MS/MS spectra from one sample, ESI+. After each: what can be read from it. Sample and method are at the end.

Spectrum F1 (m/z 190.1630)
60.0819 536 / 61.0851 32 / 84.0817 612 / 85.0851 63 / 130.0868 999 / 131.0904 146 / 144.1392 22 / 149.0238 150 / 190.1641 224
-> Ion formula C9H21N2O2+; adduct and structure open. Class: Carboxylic acids and derivatives. What was isolated is the M+1 isotope of that ion. (p = 0.98). Eluted at 1084 s.

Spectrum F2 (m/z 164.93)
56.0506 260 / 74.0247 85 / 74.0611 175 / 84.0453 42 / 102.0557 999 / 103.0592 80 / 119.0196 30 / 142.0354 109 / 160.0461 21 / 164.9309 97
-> No formula scored well. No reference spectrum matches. Eluted at 1089 s.

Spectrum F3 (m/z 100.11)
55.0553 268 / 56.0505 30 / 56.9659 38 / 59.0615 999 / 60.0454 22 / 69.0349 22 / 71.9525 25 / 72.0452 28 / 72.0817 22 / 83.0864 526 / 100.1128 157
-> No formula scored well. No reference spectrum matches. Eluted at 1089 s.

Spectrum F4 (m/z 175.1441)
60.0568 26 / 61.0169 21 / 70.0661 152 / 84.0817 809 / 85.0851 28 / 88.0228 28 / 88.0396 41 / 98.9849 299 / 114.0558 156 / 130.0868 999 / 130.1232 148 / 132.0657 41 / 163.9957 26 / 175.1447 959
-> Fragments with one fitting formula: 130.1232 C7H16NO+, 130.0868 C6H12NO2+, 84.0817 C5H10N+, 70.0661 C4H8N+. Often a marker: 84.0817 (lysine or pipecolate immonium), 70.0661 (proline immonium); isomers are possible. No formula scored well. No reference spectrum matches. Eluted at 1096 s.

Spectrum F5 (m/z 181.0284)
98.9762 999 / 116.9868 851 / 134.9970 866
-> Likely inorganic or metal-containing ion. (p = 0.80). Eluted at 1097 s.

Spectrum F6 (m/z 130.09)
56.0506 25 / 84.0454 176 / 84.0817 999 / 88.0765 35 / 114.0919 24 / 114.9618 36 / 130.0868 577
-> No formula scored well. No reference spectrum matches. Eluted at 1098 s.

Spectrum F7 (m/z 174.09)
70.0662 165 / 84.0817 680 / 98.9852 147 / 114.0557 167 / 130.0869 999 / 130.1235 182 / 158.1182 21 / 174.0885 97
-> Fragments with one fitting formula: 114.0557 C5H8NO2+, 84.0817 C5H10N+, 70.0662 C4H8N+. Often a marker: 84.0817 (lysine or pipecolate immonium), 70.0662 (proline immonium); isomers are possible. No formula scored well. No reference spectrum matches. Eluted at 1103 s.

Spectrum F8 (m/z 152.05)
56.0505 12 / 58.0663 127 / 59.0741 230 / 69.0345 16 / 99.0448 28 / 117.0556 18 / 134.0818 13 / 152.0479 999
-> Fragments with one fitting formula: 56.0505 C3H6N+. No formula scored well. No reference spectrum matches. Eluted at 1106 s.

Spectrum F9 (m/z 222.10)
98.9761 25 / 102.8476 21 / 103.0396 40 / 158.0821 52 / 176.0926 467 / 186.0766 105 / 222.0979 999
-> Fragments with one fitting formula: 158.0821 C7H12NO3+. No formula scored well. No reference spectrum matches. Eluted at 1117 s.

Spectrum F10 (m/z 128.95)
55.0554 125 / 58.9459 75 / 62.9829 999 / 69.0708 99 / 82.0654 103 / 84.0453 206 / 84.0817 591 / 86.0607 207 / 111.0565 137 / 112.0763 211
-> No formula scored well. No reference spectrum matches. Eluted at 1121 s.

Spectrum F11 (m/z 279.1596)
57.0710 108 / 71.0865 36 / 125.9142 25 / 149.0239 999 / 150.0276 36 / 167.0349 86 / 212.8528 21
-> Fragments with one fitting formula: 57.0710 C4H9+. No formula scored well. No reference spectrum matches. Eluted at 1123 s.

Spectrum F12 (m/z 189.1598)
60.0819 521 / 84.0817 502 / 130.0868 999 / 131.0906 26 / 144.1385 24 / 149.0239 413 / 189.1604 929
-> Fragments with one fitting formula: 130.0868 C6H12NO2+, 84.0817 C5H10N+, 60.0819 C3H10N+. Often a marker: 84.0817 (lysine or pipecolate immonium); isomers are possible. No formula scored well. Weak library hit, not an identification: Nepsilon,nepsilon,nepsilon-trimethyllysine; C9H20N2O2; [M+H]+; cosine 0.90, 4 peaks. Eluted at 1131 s.

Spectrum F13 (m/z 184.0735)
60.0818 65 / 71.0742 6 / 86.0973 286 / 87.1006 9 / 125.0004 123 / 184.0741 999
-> Fragments with one fitting formula: 86.0973 C5H12N+, 60.0818 C3H10N+. No formula scored well. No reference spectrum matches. Eluted at 1134 s.

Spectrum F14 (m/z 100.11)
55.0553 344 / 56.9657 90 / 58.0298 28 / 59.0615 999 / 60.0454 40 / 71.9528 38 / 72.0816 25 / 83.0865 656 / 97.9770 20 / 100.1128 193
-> No formula scored well. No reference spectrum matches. Eluted at 1134 s.

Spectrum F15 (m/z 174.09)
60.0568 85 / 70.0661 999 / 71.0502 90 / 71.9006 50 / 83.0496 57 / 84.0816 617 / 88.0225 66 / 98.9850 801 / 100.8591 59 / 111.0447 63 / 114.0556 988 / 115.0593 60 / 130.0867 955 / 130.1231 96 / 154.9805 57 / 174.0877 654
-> Fragments with one fitting formula: 84.0816 C5H10N+, 83.0496 C5H7O+, 71.0502 C4H7O+, 70.0661 C4H8N+. Often a marker: 84.0816 (lysine or pipecolate immonium), 70.0661 (proline immonium); isomers are possible. No formula scored well. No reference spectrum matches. Eluted at 1138 s.

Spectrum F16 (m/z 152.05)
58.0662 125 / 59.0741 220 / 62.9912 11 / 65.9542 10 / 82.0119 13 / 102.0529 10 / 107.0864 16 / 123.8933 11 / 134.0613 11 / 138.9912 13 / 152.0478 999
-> Fragments with one fitting formula: 58.0662 C3H8N+. No formula scored well. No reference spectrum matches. Eluted at 1138 s.

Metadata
Mass spectrometer: Q Exactive
Preparation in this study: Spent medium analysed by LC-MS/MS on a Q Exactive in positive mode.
Material: spent medium
Method: Q Exactive, positive mode, LC-MS/MS
Run type: medium control
Treatment: no bacteria (control)
Dataset: Avena isolates exudates uptake
